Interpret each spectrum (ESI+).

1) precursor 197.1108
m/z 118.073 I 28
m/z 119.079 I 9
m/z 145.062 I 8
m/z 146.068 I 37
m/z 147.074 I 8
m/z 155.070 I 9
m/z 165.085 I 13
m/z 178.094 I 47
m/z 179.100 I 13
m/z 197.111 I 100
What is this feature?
Losses from the precursor: CH4O to 165.085. Formula: undetermined. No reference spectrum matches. RT = 370 s

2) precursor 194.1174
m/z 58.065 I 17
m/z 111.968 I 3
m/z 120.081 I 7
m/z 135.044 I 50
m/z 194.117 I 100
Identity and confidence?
[M]+ of C11H16NO2; a weak lead is (4-carboxyphenyl)methyl-trimethylazanium, C[N+](C)(C)Cc1ccc(C(=O)O)cc1 or something close to it. RT = 404 s.
Peaks:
  58.065 C3H8N+ loss of C8H8O2
  120.081 C8H10N+ loss of C3H6O2
  135.044 C8H7O2+ loss of C3H9N
  194.117 precursor
Chance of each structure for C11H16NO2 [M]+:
  (4-carboxyphenyl)methyl-trimethylazanium, C[N+](C)(C)Cc1ccc(C(=O)O)cc1: 0.35
  (3-carboxyphenyl)methyl-trimethylazanium, C[N+](C)(C)Cc1cccc(C(=O)O)c1: 0.06
  other: 0.59

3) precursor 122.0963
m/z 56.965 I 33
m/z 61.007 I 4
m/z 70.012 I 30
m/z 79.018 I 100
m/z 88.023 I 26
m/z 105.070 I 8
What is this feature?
Ion formula probably C8H12N+. The call may need more than this one scan. Some main peaks are unassigned, so the spectrum may be mixed. RT = 406 s

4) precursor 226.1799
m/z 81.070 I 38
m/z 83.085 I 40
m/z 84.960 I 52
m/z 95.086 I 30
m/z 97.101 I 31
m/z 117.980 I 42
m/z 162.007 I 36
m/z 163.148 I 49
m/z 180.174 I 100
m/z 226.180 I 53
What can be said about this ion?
Ion formula probably C13H24NO2+. RT = 456 s.
Peaks:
  81.070 C6H9+ loss of C7H15NO2
  83.085 C6H11+ loss of C7H13NO2
  95.086 C7H11+ loss of C6H13NO2
  97.101 C7H13+ loss of C6H11NO2
  163.148 C12H19+ loss of CH5NO2
  180.174 C12H22N+ loss of CH2O2
  226.180 precursor

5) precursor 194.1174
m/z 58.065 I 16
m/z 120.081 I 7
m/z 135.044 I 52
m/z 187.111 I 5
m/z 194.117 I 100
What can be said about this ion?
[M]+ of C11H16NO2; a weak lead is (4-carboxyphenyl)methyl-trimethylazanium, C[N+](C)(C)Cc1ccc(C(=O)O)cc1 or something close to it. RT = 459 s.
Peaks:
  58.065 C3H8N+ loss of C8H8O2
  120.081 C8H10N+ loss of C3H6O2
  135.044 C8H7O2+ loss of C3H9N
  194.117 precursor
Chance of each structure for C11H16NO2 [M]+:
  (4-carboxyphenyl)methyl-trimethylazanium, C[N+](C)(C)Cc1ccc(C(=O)O)cc1: 0.34
  (3-carboxyphenyl)methyl-trimethylazanium, C[N+](C)(C)Cc1cccc(C(=O)O)c1: 0.06
  other: 0.60

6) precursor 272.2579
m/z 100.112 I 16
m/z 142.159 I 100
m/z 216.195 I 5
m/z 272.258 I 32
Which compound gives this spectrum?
Likely formula C16H33NO2 ([M+H]+, ion C16H34NO2+). RT = 462 s.
Peaks:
  100.112 C6H14N+ loss of C10H20O2
  142.159 C9H20N+ loss of C7H14O2
  216.195 C12H26NO2+ loss of C4H8
  272.258 precursor
Chance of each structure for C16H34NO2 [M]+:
  tributyl-(2-ethoxy-2-oxoethyl)azanium, CCCC[N+](CCCC)(CCCC)CC(=O)OCC: 0.13
  other: 0.87

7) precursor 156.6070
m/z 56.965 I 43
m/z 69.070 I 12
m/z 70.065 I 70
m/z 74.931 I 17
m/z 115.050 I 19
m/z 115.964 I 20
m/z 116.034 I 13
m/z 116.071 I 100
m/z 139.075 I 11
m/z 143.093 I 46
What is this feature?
Formula: undetermined. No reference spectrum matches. RT = 475 s

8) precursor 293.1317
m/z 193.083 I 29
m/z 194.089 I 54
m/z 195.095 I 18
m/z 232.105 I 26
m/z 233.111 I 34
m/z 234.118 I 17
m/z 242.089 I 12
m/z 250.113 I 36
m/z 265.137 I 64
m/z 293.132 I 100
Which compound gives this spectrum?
Losses from the precursor: CO to 265.137, C2H4O2 to 233.111. Formula: undetermined. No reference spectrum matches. RT = 515 s

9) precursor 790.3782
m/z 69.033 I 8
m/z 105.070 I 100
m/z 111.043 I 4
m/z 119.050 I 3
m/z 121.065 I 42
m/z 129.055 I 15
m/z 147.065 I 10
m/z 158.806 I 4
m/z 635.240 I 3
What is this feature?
Likely formula C22H26O6 ([2M+NH4]+, ion C44H56NO12+). This ion alone may not settle the call. RT = 526 s.
Peaks:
  69.033 C4H5O+
  105.070 C8H9+
  121.065 C8H9O+
  129.055 C6H9O3+
  147.065 C6H11O4+

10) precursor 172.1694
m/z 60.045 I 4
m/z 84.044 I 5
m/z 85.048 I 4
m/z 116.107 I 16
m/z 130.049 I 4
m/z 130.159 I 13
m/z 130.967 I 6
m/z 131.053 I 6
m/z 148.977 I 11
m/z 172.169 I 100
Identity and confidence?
[M+H]+ of C10H21NO; best candidate, uncertain: N,N-Dibutylacetamide, CCCCN(CCCC)C(C)=O. RT = 530 s

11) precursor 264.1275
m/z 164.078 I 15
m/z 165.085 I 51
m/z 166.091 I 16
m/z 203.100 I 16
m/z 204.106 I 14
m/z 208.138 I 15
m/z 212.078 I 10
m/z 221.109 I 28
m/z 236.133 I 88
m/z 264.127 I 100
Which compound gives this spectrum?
Losses from the precursor: CO to 236.133, C2H4O2 to 204.106. Formula: undetermined. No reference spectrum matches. RT = 543 s

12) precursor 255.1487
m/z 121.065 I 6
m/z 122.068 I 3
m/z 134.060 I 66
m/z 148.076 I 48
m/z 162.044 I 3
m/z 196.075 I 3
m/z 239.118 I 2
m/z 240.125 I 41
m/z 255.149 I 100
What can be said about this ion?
[M+H]+ of C16H18N2O; best candidate, uncertain: N,N-dimethyl-4-[4-(methylamino)benzoyl]aniline, CNc1ccc(C(=O)c2ccc(N(C)C)cc2)cc1. Class: Benzene and substituted derivatives. RT = 550 s.
Peaks:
  121.065 C8H9O+ loss of C8H10N2
  134.060 C8H8NO+ loss of C8H11N
  148.076 C9H10NO+ loss of C7H9N
  240.125 C15H16N2O+•
  255.149 precursor
Chance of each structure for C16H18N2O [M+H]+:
  N,N-dimethyl-4-[4-(methylamino)benzoyl]aniline, CNc1ccc(C(=O)c2ccc(N(C)C)cc2)cc1: 0.63
  other: 0.37

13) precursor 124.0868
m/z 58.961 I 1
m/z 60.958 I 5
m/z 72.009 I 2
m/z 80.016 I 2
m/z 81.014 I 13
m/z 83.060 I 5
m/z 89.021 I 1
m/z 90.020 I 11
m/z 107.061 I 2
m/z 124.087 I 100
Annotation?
Losses from the precursor: NH3 to 107.061. Low-mass fragments fit 107.061 C6H7N2+, 83.060 C4H7N2+. Formula: undetermined. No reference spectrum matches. RT = 558 s

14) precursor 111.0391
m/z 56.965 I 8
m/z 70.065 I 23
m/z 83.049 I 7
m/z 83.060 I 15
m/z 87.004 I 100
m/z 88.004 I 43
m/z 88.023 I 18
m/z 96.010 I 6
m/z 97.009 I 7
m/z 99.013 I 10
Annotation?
Formula: undetermined. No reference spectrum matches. RT = 570 s

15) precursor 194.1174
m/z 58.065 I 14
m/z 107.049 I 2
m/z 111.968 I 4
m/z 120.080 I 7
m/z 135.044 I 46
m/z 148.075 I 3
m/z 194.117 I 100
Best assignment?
[M]+ of C11H16NO2; a weak lead is (4-carboxyphenyl)methyl-trimethylazanium, C[N+](C)(C)Cc1ccc(C(=O)O)cc1 or something close to it. RT = 571 s.
Peaks:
  58.065 C3H8N+ loss of C8H8O2
  107.049 C7H7O+ loss of C4H9NO
  120.080 C8H10N+ loss of C3H6O2
  135.044 C8H7O2+ loss of C3H9N
  148.075 C9H10NO+ loss of C2H6O
  194.117 precursor
Chance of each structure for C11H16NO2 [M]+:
  (4-carboxyphenyl)methyl-trimethylazanium, C[N+](C)(C)Cc1ccc(C(=O)O)cc1: 0.35
  (3-carboxyphenyl)methyl-trimethylazanium, C[N+](C)(C)Cc1cccc(C(=O)O)c1: 0.06
  other: 0.59

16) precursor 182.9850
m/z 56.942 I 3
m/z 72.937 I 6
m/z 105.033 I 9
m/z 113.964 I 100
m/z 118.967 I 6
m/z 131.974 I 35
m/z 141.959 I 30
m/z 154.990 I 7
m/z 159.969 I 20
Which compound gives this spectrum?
Likely inorganic or metal-containing ion. RT = 572 s

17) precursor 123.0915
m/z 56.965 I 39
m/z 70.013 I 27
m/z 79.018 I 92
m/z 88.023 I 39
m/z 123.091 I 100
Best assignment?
Ion formula probably C7H11N2+. The call may need more than this one scan. Some main peaks are unassigned, so the spectrum may be mixed. RT = 583 s

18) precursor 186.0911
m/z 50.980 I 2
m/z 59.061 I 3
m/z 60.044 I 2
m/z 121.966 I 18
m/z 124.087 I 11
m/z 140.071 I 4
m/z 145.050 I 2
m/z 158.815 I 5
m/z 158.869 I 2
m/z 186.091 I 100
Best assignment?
Formula: undetermined. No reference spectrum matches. RT = 599 s

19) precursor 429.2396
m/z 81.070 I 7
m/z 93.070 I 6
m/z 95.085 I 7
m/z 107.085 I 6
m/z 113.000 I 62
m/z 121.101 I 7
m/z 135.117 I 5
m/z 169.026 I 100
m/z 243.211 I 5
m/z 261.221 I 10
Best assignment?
Tentative formulas, best first: C22H38O6P+ (88% of fragment height); C27H34NaO3+ (88% of fragment height). Top candidate: [M+H]+ of C22H37O6P. Under C22H38O6P+: main product ions: 261.221 C18H29O+, 243.211 C18H27+, 169.026 C4H10O5P+, 135.117 C10H15+, 121.101 C9H13+, 113.000 CH6O4P+, 107.085 C8H11+, 95.085 C7H11+, 93.070 C7H9+, 81.070 C6H9+. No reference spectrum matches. RT = 602 s

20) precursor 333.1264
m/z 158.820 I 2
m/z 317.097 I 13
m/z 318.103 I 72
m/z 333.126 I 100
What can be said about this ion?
Tentative formulas, best first: C25H17O+ (61% of fragment height); C17H21N2O3S+ (50% of fragment height). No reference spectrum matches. RT = 644 s

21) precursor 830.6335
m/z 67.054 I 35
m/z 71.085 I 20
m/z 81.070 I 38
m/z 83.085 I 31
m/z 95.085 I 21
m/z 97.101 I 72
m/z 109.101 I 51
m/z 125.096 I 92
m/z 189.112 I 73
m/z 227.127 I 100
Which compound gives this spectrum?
Likely formula C46H84O11 ([M+NH4]+, ion C46H88NO11+). RT = 646 s.
Peaks:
  67.054 C5H7+
  71.085 C5H11+
  81.070 C6H9+
  83.085 C6H11+
  95.085 C7H11+
  97.101 C7H13+
  109.101 C8H13+
  125.096 C8H13O+
  189.112 C9H17O4+
  227.127 C12H19O4+

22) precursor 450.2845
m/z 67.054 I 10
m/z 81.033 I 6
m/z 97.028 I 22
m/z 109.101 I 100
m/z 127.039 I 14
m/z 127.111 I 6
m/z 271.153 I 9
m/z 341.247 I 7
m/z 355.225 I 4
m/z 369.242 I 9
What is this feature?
Likely formula C25H36O6 ([M+NH4]+, ion C25H40NO6+). RT = 646 s.
Peaks:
  67.054 C5H7+
  81.033 C5H5O+
  97.028 C5H5O2+
  109.101 C8H13+
  127.039 C6H7O3+
  127.111 C8H15O+
  271.153 C14H23O5+ loss of C11H17NO
  341.247 C23H33O2+ loss of C2H7NO4
  369.242 C24H33O3+ loss of CH7NO3

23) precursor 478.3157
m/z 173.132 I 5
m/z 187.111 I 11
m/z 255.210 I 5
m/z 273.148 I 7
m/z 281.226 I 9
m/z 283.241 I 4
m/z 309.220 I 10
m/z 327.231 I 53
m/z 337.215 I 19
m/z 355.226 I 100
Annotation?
Likely formula C27H40O6 ([M+NH4]+, ion C27H44NO6+). Some main peaks are unassigned, so the spectrum may be mixed. RT = 647 s

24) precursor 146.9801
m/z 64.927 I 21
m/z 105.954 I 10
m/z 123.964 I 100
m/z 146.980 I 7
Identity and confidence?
Likely magnesium adduct ion: MgC2H4N2O2Cl+. RT = 667 s

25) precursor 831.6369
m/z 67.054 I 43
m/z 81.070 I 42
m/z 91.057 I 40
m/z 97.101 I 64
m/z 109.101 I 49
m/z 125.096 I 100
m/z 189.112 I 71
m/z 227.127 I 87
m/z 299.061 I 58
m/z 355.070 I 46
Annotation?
Ion formula probably C46H88NO11+. What was isolated is the M+1 isotope of that ion. RT = 670 s

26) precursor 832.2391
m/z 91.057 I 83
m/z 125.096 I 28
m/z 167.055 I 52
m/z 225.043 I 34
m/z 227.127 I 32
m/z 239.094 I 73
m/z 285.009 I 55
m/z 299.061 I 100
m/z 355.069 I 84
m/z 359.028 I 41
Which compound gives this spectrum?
Likely siloxane background ion. RT = 672 s

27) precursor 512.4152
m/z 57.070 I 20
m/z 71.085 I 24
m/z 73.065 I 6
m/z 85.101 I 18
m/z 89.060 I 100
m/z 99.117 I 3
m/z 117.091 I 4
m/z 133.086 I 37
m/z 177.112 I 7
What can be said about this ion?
[M+NH4]+ of C26H54O8; a weak lead is Dodecylheptaglycol, CCCCCCCCCCCCOCCOCCOCCOCCOCCOCCOCCO or something close to it. Class: Organooxygen compounds. RT = 680 s.
Peaks:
  57.070 C4H9+
  71.085 C5H11+
  73.065 C4H9O+
  85.101 C6H13+
  89.060 C4H9O2+
  117.091 C6H13O2+
  133.086 C6H13O3+
  177.112 C8H17O4+
Chance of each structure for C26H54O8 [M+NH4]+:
  Dodecylheptaglycol, CCCCCCCCCCCCOCCOCCOCCOCCOCCOCCOCCO: 0.53
  other: 0.47

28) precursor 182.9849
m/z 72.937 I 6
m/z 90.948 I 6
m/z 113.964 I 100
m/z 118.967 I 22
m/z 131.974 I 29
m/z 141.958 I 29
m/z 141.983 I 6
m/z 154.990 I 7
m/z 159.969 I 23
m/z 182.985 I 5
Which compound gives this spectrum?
Likely inorganic or metal-containing ion. RT = 695 s

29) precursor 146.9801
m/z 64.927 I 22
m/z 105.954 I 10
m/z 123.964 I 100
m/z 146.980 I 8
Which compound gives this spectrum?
Likely magnesium adduct ion: MgC2H4N2O2Cl+. RT = 709 s

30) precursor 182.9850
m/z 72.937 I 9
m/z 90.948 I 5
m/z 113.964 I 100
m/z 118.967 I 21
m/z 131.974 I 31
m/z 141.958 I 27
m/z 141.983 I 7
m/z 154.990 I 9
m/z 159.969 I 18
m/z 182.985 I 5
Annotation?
Likely inorganic or metal-containing ion. RT = 721 s

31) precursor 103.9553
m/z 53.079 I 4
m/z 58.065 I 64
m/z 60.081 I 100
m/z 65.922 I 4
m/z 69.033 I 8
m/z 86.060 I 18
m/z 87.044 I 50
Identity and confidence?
Formula: undetermined. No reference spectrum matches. RT = 749 s

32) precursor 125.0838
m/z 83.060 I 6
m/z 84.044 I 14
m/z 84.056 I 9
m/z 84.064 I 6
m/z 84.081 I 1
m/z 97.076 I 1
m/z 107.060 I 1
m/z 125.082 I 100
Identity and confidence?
Low-mass fragments fit 97.076 C5H9N2+, 84.081 C5H10N+, 84.056 C3H6N3+, 84.044 C4H6NO+, 83.060 C4H7N2+. Possible markers: 84.044 (glutamate or glutamine fragment). Formula: undetermined. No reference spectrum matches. RT = 760 s

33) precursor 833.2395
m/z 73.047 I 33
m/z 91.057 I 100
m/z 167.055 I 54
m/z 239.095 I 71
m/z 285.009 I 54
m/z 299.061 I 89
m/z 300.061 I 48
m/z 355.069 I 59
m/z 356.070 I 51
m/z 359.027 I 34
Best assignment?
Likely siloxane background ion. RT = 772 s

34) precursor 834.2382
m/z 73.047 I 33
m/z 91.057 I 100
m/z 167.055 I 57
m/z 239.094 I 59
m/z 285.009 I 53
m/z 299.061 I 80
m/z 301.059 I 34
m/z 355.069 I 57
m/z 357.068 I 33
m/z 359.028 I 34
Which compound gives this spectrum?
Likely siloxane background ion. RT = 774 s

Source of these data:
Source: Nicotiana benthamiana
Instrument: Q Exactive
Sample: genotype: transient expression of PmSPS1, KOMT1 and CYP719A26; treatment: fed cinnamic acid-d6
Project: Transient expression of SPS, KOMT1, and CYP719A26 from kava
Keywords: PmCYP719A26, kava
MassIVE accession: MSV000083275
